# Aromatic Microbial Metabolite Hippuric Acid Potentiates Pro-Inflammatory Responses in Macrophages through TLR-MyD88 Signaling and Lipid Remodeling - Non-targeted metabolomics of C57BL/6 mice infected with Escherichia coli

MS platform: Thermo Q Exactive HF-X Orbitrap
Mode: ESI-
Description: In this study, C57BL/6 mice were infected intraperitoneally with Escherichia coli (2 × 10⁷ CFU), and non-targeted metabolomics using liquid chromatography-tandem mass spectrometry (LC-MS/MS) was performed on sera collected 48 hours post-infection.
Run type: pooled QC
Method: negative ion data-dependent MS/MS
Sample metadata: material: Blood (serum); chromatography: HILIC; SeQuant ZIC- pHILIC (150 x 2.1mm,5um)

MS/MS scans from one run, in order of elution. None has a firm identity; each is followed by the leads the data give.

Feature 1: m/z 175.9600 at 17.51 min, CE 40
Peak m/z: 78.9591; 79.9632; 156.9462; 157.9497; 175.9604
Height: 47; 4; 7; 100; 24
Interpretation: Likely inorganic or metal-containing ion.

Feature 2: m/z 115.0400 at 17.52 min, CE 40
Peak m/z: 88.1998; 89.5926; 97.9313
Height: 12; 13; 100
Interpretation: The ion is C5H7O3-. This scan alone may not settle the call. The spectrum may be mixed.

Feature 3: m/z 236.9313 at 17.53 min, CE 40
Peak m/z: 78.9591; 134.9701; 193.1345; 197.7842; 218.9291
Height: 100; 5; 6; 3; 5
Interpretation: Likely inorganic or metal-containing ion. The spectrum may be mixed.

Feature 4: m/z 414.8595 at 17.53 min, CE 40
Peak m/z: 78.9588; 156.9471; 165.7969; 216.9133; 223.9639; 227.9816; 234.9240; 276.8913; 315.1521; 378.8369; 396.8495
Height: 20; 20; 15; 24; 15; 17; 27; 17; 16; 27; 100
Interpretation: Likely inorganic or metal-containing ion.

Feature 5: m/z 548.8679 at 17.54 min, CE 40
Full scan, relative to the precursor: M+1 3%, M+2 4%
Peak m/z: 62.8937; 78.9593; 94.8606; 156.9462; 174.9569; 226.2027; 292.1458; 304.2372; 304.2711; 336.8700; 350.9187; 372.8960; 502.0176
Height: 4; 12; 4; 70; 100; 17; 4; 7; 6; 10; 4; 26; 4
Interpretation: Likely inorganic or metal-containing ion.

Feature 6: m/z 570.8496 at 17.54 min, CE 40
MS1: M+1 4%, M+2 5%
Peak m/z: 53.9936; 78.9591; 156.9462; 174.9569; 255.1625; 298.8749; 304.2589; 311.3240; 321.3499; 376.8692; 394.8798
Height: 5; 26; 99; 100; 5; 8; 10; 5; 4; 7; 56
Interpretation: Likely inorganic or metal-containing ion.

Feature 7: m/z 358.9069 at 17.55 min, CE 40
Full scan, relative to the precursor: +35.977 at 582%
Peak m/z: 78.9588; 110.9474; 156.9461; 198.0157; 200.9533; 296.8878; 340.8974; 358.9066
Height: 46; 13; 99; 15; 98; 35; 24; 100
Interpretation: Likely inorganic or metal-containing ion.

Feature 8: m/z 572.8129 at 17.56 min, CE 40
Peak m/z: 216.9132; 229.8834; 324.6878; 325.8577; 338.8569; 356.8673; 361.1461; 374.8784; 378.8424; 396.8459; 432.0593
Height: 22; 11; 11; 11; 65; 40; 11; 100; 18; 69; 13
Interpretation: Likely inorganic or metal-containing ion.

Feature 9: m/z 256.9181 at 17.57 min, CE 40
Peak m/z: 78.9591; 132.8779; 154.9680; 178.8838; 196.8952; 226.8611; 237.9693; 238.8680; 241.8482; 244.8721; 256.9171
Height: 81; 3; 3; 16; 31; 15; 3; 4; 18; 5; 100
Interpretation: Likely inorganic or metal-containing ion.

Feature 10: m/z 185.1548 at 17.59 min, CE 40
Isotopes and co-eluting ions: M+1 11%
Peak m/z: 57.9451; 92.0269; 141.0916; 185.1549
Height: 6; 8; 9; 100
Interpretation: The ion is C11H21O2-.

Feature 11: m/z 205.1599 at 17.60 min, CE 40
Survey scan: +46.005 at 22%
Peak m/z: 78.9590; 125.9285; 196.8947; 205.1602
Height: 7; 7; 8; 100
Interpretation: Tentative composition C14H21O-. The call may need more than this one scan.

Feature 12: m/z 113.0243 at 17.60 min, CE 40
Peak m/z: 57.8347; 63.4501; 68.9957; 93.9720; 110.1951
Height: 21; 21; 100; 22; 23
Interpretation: Tentative composition C5H5O3-. This scan alone may not settle the call. Much of the strong signal is not assigned to this ion. The spectrum may be mixed.

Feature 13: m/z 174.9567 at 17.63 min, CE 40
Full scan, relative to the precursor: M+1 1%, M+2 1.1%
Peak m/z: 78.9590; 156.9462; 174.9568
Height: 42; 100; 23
annotation: O3P- metaphosphate; CH3O5P2- (loss of H2O); CH5O6P2- (precursor)
Interpretation: [M-H]- of CH6O6P2, probably Medronic acid, O=P(O)(O)CP(=O)(O)O. Likely class: Organic phosphonic acids and derivatives.
Chance of each structure for CH6O6P2 [M-H]-: Medronic acid, O=P(O)(O)CP(=O)(O)O (81%); none of these (19%)

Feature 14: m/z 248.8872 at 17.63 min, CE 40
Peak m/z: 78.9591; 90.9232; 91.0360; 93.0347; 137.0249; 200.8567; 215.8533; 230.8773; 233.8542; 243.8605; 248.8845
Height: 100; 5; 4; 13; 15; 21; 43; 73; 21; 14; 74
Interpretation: Likely inorganic or metal-containing ion.

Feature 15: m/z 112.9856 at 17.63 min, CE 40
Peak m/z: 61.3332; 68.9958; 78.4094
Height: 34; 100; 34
annotation: -; CF3- (loss of CO2); -
Interpretation: [M-H]- of C2HF3O2, probably Trifluoroacetic acid, O=C(O)C(F)(F)F. Likely class: Carboxylic acids and derivatives. This scan alone may not settle the call.
Chance of each structure for C2HF3O2 [M-H]-: Trifluoroacetic acid, O=C(O)C(F)(F)F (72%); none of these (28%)

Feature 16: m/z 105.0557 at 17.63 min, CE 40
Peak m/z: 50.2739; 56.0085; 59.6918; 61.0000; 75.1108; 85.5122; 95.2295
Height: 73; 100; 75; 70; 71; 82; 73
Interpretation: Tentative composition C4H9O3-. Another ion of the same compound would help confirm this. Much of the strong signal is not assigned to this ion.
